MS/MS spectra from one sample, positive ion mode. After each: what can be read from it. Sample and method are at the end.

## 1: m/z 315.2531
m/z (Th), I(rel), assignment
243.211, 169, C18H27+ (H8O4 lost)
238.172, 172, 
187.147, 245, 
161.132, 313, C12H17+
149.132, 194, C11H17+
147.119, 366, C11H15+
145.101, 206, C11H13+
135.116, 403, C10H15+
133.101, 213, C10H13+
131.086, 375, C10H11+
121.101, 417, C9H13+
119.086, 156, C9H11+
109.102, 744, C8H13+
107.086, 348, C8H11+
105.070, 483, C8H9+
95.086, 1000, C7H11+
93.071, 293, C7H9+
91.054, 165, C7H7+
Annotation: Ion C18H35O4+, likely [M+H]+ of C18H34O4; structure open. Confidence 0.87. Observed at 2.9 min.

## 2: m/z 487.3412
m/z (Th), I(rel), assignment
452.325, 488, 
451.320, 1000, C30H43O3+ (2 H2O lost)
423.328, 433, C29H43O2+ (CH2O2 + H2O lost)
229.160, 384, C16H21O+
221.155, 361, C14H21O2+
217.158, 376, C15H21O+
213.163, 401, C16H21+
205.162, 376, C14H21O+
203.143, 334, C14H19O+
187.148, 342, C14H19+
185.133, 465, C14H17+
173.133, 611, C13H17+
161.133, 572, C12H17+
159.116, 752, C12H15+
147.116, 428, C11H15+
145.102, 562, C11H13+
133.102, 740, C10H13+
95.086, 522, C7H11+
Annotation: Ion formula C30H47O5+; adduct and structure open. This scan alone may not settle the call. Confidence 0.96. Observed at 3.3 min.

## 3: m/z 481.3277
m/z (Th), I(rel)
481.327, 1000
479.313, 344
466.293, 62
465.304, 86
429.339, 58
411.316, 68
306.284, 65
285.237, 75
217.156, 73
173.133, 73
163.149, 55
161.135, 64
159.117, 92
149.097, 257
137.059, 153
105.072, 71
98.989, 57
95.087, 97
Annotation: Ion formula C29H46NaO4+; adduct and structure open. This ion alone may not settle the call. Observed at 3.5 min.

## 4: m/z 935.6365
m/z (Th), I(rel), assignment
498.331, 36, 
497.327, 54, 
494.292, 21, 
483.352, 22, 
482.337, 35, 
481.327, 186, C29H46NaO4+
480.315, 231, 
479.314, 1000, 
476.273, 65, 
459.330, 26, 
458.331, 47, 
457.334, 36, 
439.327, 21, 
433.235, 37, 
427.320, 25, 
177.167, 25, 
Annotation: Best ion formula, uncertain: C58H88NaO8+. Confidence 0.74. Observed at 3.5 min.

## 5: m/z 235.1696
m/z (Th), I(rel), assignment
218.160, 229, 
217.159, 1000, C15H21O+ (H2O lost)
201.121, 146, 
188.109, 119, 
187.111, 134, C13H15O+ (C2H8O lost)
173.096, 117, C12H13O+ (C3H10O lost)
172.075, 179, 
159.120, 143, 
159.081, 179, 
157.101, 169, C12H13+ (C3H10O2 lost)
147.117, 482, C11H15+ (C4H8O2 lost)
145.066, 124, 
142.079, 150, 
133.102, 301, C10H13+
133.064, 131, C9H9O+
131.086, 198, C10H11+
121.101, 253, C9H13+
119.088, 229, 
Annotation: Ion C15H23O2+, likely [M+H]+ of C15H22O2; structure open. Confidence 0.71. Observed at 4.0 min.

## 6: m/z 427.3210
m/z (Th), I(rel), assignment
205.157, 181, C14H21O+
205.121, 136, C13H17O2+
191.106, 121, C12H15O2+
177.090, 143, C11H13O2+
175.149, 149, C13H19+
173.136, 125, 
165.093, 138, C10H13O2+
161.134, 179, C12H17+
152.079, 132, 
151.076, 1000, C9H11O2+
149.097, 223, C10H13O+
135.116, 143, C10H15+
133.103, 368, C10H13+
119.088, 121, 
109.100, 266, C8H13+
107.087, 215, C8H11+
105.072, 185, C8H9+
95.087, 168, C7H11+
Annotation: Ion formula C28H43O3+; adduct and structure open. This scan alone may not settle the call. Confidence 0.94. Observed at 4.4 min.
Possible structures for C28H42O3 [M+H]+ (probability): 13'-Hydroxy-gamma-tocotrienol, CC(=CCCC(C)=CCCC(C)=CCCC1(C)CCc2cc(O)c(C)c(C)c2O1)CO, p=28%; something else, p=72%

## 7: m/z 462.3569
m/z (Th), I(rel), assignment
317.246, 88, C21H33O2+
217.158, 82, C15H21O+
217.126, 98, 
205.124, 108, C13H17O2+
203.107, 83, C13H15O2+
191.107, 261, C12H15O2+
187.115, 97, 
177.093, 155, C11H13O2+
165.093, 114, C10H13O2+
157.111, 76, 
153.130, 91, 
152.083, 95, 
151.077, 1000, C9H11O2+
149.097, 238, C10H13O+
119.085, 98, C9H11+
110.060, 80, 
109.104, 122, 
93.073, 114, 
Annotation: Best ion formula, uncertain: C28H48NO4+. Confidence 0.54. Observed at 4.4 min.

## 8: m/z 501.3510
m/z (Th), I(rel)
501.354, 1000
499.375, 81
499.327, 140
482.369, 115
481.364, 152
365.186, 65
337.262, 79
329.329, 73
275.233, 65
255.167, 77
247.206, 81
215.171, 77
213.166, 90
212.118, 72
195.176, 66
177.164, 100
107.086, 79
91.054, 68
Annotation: Best ion formula, uncertain: C29H50NaO5+. This ion alone may not settle the call. Observed at 4.6 min.

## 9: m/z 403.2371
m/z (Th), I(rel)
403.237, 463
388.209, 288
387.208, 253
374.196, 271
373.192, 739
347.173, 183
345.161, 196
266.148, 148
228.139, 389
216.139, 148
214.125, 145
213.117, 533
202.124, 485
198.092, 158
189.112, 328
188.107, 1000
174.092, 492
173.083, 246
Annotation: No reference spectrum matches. Candidate ion formulas, none certain: C18H35N4O4S+ (95% of fragment height). Precursor loses C4H8 to 347.173. Observed at 5.0 min.

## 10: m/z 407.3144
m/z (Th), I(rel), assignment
389.304, 74, C25H41O3+ (H2O lost)
374.322, 74, 
362.159, 78, 
349.196, 76, 
334.364, 78, 
334.262, 76, 
333.318, 80, C23H41O+ (C2H2O3 lost)
219.174, 74, C15H23O+
199.152, 80, 
181.100, 74, C14H13+
163.077, 131, C10H11O2+
137.061, 122, C8H9O2+
124.047, 209, 
123.045, 1000, C7H7O2+
113.004, 90, 
111.042, 97, 
101.071, 126, 
95.051, 80, 
Annotation: Ion C25H43O4+, likely [M+H]+ of C25H42O4; structure open. Confidence 0.71. Observed at 5.2 min.

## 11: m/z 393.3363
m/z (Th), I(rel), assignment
357.137, 73, 
337.327, 71, 
331.316, 73, 
264.123, 83, 
251.143, 95, 
228.114, 92, 
191.105, 71, C12H15O2+
183.098, 97, 
177.114, 73, 
175.152, 85, 
149.067, 87, 
149.025, 111, 
137.097, 102, C9H13O+
124.046, 71, 
123.045, 1000, C7H7O2+
111.044, 92, C6H7O2+
109.107, 78, 
76.940, 76, 
Annotation: Best ion formula, uncertain: C25H45O3+. This scan alone may not settle the call. Confidence 0.82. Observed at 5.5 min.

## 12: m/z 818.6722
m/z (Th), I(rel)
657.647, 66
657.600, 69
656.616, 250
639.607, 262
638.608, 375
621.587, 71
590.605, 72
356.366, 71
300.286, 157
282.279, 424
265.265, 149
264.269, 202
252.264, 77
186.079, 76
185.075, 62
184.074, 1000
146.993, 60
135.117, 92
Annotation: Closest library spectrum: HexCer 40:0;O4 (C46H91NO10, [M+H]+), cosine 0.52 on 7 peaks; too weak to name it. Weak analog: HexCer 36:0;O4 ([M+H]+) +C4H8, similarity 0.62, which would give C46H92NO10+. No confident formula. Precursor loses C6H10O5 to 656.616, C6H12O6 to 638.608. Observed at 6.0 min.

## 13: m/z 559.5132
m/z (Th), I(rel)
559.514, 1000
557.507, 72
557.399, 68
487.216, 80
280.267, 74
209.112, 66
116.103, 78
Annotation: Ion formula C34H68N2NaO2+; adduct and structure open. This ion alone may not settle the call. Observed at 7.4 min.

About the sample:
Species: Mus musculus
MS platform: impact
Sample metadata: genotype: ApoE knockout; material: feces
Project: ApoE-Knockout Mice Hypoxia Antibiotics
Tags: Fecal, Mouse, Hypoxia
Accession: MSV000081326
